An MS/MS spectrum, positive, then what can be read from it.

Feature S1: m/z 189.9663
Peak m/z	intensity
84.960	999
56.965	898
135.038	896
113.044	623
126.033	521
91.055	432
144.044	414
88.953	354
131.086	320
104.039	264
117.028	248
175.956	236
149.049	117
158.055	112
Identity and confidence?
Likely inorganic or metal-containing ion. This scan alone may not settle the call. Elutes at 4.3 min.

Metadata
Instrument: Q Exactive Plus
Study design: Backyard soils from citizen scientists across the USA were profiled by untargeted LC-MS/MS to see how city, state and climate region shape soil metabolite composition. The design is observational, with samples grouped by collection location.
Material: backyard soil
Extract: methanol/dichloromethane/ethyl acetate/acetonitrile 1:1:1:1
State: OK
Setting: city: Norman
Method: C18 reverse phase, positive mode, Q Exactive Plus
Title: Universtiy of Oklahoma USA soils 2019
